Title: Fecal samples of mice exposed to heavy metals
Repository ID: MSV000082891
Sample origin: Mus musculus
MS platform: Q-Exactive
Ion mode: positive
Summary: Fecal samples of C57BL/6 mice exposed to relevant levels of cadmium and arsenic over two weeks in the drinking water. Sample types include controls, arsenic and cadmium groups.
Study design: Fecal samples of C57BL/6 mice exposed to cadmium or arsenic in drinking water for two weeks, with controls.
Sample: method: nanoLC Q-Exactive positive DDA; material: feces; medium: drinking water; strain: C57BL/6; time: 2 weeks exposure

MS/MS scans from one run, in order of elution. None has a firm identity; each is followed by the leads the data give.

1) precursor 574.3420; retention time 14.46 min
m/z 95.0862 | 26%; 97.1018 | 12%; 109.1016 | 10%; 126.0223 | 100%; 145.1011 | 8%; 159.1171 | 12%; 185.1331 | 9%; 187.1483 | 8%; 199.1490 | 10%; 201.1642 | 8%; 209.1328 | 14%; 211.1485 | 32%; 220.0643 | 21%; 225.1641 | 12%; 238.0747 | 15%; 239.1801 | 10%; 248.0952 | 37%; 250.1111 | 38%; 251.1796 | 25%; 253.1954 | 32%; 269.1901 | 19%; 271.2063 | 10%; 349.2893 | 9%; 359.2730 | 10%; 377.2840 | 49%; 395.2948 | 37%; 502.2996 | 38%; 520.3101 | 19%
Likely CC(CCC(O)C(C)C(=O)NCCS(=O)(=O)O)C1CCC2C3C(O)CC4CC(O)CCC4(C)C3CC(O)C12C or a close isomer (C29H51NO8S, [M+H]+). Confidence 0.77.
Peak assignments: 95.0862: C7H11+; 97.1018: C7H13+; 109.1016: C8H13+; 126.0223: C2H8NO3S+; 145.1011: C11H13+; 159.1171: C12H15+; 185.1331: C14H17+; 187.1483: C14H19+; 199.1490: C15H19+; 201.1642: C15H21+; 209.1328: C16H17+; 211.1485: C16H19+; 220.0643: C8H14NO4S+; 225.1641: C17H21+; 238.0747: C8H16NO5S+; 239.1801: C18H23+; 248.0952: C10H18NO4S+; 250.1111: C10H20NO4S+; 251.1796: C19H23+; 253.1954: C19H25+; 269.1901: C19H25O+; 271.2063: C19H27O+; 349.2893: C26H37+; 377.2840: C27H37O+; 395.2948: C27H39O2+; 502.2996: C29H44NO4S+; 520.3101: C29H46NO5S+

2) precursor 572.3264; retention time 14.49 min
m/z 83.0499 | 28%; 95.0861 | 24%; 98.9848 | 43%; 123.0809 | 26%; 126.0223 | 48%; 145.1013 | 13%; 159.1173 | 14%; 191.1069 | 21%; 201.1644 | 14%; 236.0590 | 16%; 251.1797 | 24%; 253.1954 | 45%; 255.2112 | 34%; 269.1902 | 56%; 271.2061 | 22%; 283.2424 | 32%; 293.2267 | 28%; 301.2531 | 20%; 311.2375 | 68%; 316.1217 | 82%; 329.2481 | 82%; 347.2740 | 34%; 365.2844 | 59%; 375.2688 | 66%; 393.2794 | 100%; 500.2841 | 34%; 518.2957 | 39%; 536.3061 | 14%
Likely formula C29H49NO8S ([M+H]+, ion C29H50NO8S+). Confidence 0.78.
Peak assignments: 83.0499: C5H7O+; 95.0861: C7H11+; 123.0809: C8H11O+; 126.0223: C2H8NO3S+; 145.1013: C11H13+; 159.1173: C12H15+; 191.1069: C12H15O2+; 201.1644: C15H21+; 236.0590: C8H14NO5S+; 251.1797: C19H23+; 253.1954: C19H25+; 255.2112: C19H27+; 269.1902: C19H25O+; 271.2061: C19H27O+; 283.2424: C21H31+; 293.2267: C22H29+; 301.2531: C21H33O+; 311.2375: C22H31O+; 316.1217: C14H22NO5S+; 329.2481: C22H33O2+; 347.2740: C26H35+; 365.2844: C26H37O+; 375.2688: C27H35O+; 393.2794: C27H37O2+; 500.2841: C29H42NO4S+; 518.2957: C29H44NO5S+; 536.3061: C29H46NO6S+

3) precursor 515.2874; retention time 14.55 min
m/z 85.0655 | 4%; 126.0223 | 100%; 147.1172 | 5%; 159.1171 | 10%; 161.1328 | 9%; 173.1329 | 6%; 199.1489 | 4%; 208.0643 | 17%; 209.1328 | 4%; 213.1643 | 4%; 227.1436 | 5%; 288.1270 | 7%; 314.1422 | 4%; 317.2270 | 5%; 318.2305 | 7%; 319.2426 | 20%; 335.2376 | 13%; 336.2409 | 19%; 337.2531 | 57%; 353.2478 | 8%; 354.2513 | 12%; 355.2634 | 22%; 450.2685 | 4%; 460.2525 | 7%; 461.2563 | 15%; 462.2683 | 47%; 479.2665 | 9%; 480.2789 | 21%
Precursor loses 3 H2O to 461.2563. Low-mass fragments fit 173.1329 C13H17+, 161.1328 C12H17+, 159.1171 C12H15+, 147.1172 C11H15+.

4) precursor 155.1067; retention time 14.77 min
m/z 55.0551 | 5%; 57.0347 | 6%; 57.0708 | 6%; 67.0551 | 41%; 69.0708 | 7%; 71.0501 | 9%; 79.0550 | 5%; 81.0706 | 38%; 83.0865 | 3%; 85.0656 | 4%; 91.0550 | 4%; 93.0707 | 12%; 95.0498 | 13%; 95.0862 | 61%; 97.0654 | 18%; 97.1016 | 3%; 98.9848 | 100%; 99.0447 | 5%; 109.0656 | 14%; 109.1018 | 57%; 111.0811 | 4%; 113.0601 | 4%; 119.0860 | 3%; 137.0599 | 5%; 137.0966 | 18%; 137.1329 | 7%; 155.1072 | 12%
Likely formula C9H14O2 ([M+H]+, ion C9H15O2+). Confidence 0.85.
Peak assignments: 55.0551: C4H7+; 57.0347: C3H5O+; 57.0708: C4H9+; 67.0551: C5H7+; 69.0708: C5H9+; 71.0501: C4H7O+; 79.0550: C6H7+; 81.0706: C6H9+; 91.0550: C7H7+; 93.0707: C7H9+; 95.0498: C6H7O+; 95.0862: C7H11+; 97.0654: C6H9O+; 99.0447: C5H7O2+; 109.0656: C7H9O+; 109.1018: C8H13+; 111.0811: C7H11O+; 113.0601: C6H9O2+; 137.0966: C9H13O+; 155.1072: C9H15O2+ precursor

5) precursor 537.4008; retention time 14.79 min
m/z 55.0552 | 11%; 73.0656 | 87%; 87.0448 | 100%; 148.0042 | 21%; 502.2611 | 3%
Low-mass fragments fit 87.0448 C4H7O2+, 73.0656 C4H9O+.

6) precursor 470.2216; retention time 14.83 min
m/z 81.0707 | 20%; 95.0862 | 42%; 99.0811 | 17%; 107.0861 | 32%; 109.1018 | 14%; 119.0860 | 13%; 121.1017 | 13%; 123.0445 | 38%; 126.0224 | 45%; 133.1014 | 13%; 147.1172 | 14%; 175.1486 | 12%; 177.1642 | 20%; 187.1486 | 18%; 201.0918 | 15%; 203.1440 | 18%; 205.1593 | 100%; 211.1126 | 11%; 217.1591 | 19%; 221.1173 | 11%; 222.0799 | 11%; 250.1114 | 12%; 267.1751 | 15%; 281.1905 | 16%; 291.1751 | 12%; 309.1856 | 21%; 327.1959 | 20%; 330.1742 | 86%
Best ion formula, uncertain: C23H36NO7S+. Confidence 0.78.
Peak assignments: 81.0707: C6H9+; 95.0862: C7H11+; 99.0811: C6H11O+; 107.0861: C8H11+; 109.1018: C8H13+; 119.0860: C9H11+; 121.1017: C9H13+; 123.0445: C7H7O2+; 126.0224: C2H8NO3S+; 133.1014: C10H13+; 147.1172: C11H15+; 175.1486: C13H19+; 177.1642: C13H21+; 187.1486: C14H19+; 201.0918: C13H13O2+; 203.1440: C14H19O+; 205.1593: C14H21O+; 211.1126: C15H15O+; 217.1591: C15H21O+; 221.1173: C13H17O3+; 222.0799: C8H16NO4S+; 250.1114: C10H20NO4S+; 267.1751: C19H23O+; 281.1905: C20H25O+; 291.1751: C21H23O+; 309.1856: C21H25O2+; 327.1959: C21H27O3+; 330.1742: C16H28NO4S+

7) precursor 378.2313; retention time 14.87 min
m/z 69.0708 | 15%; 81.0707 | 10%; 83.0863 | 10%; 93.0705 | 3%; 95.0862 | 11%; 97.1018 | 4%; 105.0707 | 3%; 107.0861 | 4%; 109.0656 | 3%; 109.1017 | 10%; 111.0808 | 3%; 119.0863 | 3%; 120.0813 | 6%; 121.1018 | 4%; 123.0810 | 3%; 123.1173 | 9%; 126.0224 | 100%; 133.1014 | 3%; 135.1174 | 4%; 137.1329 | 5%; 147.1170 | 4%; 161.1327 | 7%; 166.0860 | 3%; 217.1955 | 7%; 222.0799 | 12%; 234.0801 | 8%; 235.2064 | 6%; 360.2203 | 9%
A weak lead: FA 16:1;O amide of taurine, C18H35NO5S, [M+H]+. Confidence 0.67.
Peak assignments: 69.0708: C5H9+; 81.0707: C6H9+; 83.0863: C6H11+; 95.0862: C7H11+; 107.0861: C8H11+; 109.1017: C8H13+; 120.0813: C8H10N+; 123.1173: C9H15+; 126.0224: C2H8NO3S+; 137.1329: C10H17+; 147.1170: C11H15+; 161.1327: C12H17+; 217.1955: C16H25+; 222.0799: C8H16NO4S+; 234.0801: C9H16NO4S+; 235.2064: C16H27O+; 360.2203: C18H34NO4S+

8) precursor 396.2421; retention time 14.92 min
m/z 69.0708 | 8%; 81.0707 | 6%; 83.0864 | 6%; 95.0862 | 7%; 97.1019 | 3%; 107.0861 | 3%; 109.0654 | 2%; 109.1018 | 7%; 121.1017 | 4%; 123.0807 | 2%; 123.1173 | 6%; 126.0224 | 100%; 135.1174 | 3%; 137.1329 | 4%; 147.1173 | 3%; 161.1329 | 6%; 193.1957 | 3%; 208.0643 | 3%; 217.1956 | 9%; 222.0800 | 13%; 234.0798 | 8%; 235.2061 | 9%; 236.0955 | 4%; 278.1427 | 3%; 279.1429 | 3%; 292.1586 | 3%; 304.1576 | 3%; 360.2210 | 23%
Likely formula C18H37NO6S ([M+H]+, ion C18H38NO6S+). Confidence 0.82.
Chance of each structure for C18H37NO6S [M+H]+: O=C(CCCCCCCCC(O)CCCCCCO)NCCS(=O)(=O)O (in silico): 0.13; CCCCCCCCCC(O)(CO)CCC(C)C(=O)NCCS(=O)(=O)O (in silico): 0.03; none of these: 0.84
Peak assignments: 69.0708: C5H9+; 81.0707: C6H9+; 83.0864: C6H11+; 95.0862: C7H11+; 109.1018: C8H13+; 121.1017: C9H13+; 123.1173: C9H15+; 126.0224: C2H8NO3S+; 137.1329: C10H17+; 161.1329: C12H17+; 217.1956: C16H25+; 222.0800: C8H16NO4S+; 235.2061: C16H27O+; 360.2210: C18H34NO4S+

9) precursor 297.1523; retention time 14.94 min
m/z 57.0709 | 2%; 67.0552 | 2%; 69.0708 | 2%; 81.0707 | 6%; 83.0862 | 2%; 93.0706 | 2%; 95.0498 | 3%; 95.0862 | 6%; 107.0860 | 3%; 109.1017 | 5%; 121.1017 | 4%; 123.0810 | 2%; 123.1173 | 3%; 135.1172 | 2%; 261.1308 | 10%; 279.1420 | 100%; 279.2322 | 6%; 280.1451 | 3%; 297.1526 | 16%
Precursor loses H2O to 279.1420, 2 H2O to 261.1308. Formula candidates: C16H25O3S+ (score 0.90, explains 85%). Top candidate: [M+H]+ of C16H24O3S. Under C16H25O3S+: fragments: 279.1420 C16H23O2S+, 261.1308 C16H21OS+, 109.1017 C8H13+, 95.0862 C7H11+, 81.0707 C6H9+.

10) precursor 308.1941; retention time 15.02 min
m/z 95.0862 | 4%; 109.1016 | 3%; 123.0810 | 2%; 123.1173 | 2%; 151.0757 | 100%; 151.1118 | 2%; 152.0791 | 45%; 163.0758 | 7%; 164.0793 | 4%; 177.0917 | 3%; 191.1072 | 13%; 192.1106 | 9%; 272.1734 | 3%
Likely formula C18H26O4 ([M+H]+, ion C18H27O4+). The selected precursor is its M+1 isotope peak. Confidence 0.86.

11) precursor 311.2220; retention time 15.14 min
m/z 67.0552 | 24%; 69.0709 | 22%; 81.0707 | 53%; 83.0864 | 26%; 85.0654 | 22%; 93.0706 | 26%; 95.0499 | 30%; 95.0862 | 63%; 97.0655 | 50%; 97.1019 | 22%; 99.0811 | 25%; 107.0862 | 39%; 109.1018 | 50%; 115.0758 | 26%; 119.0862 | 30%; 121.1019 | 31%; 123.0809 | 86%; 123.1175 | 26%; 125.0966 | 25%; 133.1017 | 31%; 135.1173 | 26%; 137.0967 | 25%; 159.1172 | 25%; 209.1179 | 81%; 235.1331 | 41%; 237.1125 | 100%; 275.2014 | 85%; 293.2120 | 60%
Ion formula C18H31O4+; adduct and structure open. Confidence 1.00.
Peak assignments: 67.0552: C5H7+; 69.0709: C5H9+; 81.0707: C6H9+; 83.0864: C6H11+; 85.0654: C5H9O+; 93.0706: C7H9+; 95.0499: C6H7O+; 95.0862: C7H11+; 97.0655: C6H9O+; 97.1019: C7H13+; 99.0811: C6H11O+; 107.0862: C8H11+; 109.1018: C8H13+; 115.0758: C6H11O2+; 119.0862: C9H11+; 121.1019: C9H13+; 123.0809: C8H11O+; 123.1175: C9H15+; 125.0966: C8H13O+; 133.1017: C10H13+; 135.1173: C10H15+; 137.0967: C9H13O+; 159.1172: C12H15+; 209.1179: C12H17O3+; 275.2014: C18H27O2+; 293.2120: C18H29O3+

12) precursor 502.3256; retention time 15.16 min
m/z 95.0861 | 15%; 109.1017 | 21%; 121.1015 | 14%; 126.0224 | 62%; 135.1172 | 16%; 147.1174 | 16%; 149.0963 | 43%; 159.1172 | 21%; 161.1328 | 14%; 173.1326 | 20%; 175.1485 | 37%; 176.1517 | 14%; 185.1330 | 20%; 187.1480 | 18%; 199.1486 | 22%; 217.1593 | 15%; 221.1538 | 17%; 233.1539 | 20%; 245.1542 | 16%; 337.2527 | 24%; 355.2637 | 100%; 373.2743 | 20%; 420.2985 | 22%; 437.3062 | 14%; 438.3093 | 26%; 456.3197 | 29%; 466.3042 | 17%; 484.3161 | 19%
Precursor loses H2O to 484.3161, CH2O2 + H2O to 438.3093. Low-mass fragments fit 173.1326 C13H17+, 161.1328 C12H17+, 159.1172 C12H15+, 147.1174 C11H15+, 135.1172 C10H15+, 121.1015 C9H13+, 109.1017 C8H13+, 95.0861 C7H11+.

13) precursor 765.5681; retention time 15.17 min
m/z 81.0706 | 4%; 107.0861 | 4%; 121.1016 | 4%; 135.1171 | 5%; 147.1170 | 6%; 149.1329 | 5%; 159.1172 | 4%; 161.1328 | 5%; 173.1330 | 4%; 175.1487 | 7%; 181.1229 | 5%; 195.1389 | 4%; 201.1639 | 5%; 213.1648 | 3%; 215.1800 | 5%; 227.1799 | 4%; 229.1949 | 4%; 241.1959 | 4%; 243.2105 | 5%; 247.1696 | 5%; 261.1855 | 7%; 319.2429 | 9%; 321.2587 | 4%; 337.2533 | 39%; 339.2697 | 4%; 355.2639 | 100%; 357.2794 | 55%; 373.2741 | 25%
Low-mass fragments fit 161.1328 C12H17+, 147.1170 C11H15+, 135.1171 C10H15+.

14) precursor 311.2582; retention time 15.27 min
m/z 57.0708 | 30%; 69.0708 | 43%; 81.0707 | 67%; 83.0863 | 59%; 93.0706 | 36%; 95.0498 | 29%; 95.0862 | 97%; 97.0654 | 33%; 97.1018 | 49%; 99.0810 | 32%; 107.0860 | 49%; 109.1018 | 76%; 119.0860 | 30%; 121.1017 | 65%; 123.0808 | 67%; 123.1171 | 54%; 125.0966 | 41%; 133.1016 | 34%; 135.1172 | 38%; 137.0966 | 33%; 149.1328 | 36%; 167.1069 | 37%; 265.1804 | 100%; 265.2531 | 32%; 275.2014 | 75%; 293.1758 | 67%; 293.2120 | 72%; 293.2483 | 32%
Ion formula C19H35O3+; adduct and structure open. Confidence 1.00.
Peak assignments: 57.0708: C4H9+; 69.0708: C5H9+; 81.0707: C6H9+; 83.0863: C6H11+; 93.0706: C7H9+; 95.0498: C6H7O+; 95.0862: C7H11+; 97.0654: C6H9O+; 97.1018: C7H13+; 99.0810: C6H11O+; 107.0860: C8H11+; 109.1018: C8H13+; 119.0860: C9H11+; 121.1017: C9H13+; 123.0808: C8H11O+; 123.1171: C9H15+; 125.0966: C8H13O+; 133.1016: C10H13+; 135.1172: C10H15+; 137.0966: C9H13O+; 149.1328: C11H17+; 167.1069: C10H15O2+; 265.2531: C18H33O+; 293.2483: C19H33O2+

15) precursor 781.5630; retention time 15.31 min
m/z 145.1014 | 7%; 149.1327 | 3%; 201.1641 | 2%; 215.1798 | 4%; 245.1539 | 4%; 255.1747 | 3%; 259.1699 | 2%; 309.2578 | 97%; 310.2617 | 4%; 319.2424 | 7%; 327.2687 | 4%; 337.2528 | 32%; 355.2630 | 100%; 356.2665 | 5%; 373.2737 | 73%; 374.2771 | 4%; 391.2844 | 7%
Ion formula C48H77O8+; adduct and structure open. Confidence 0.99.
Peak assignments: 145.1014: C11H13+; 309.2578: C23H33+; 319.2424: C24H31+; 337.2528: C24H33O+; 373.2737: C24H37O3+; 391.2844: C24H39O4+
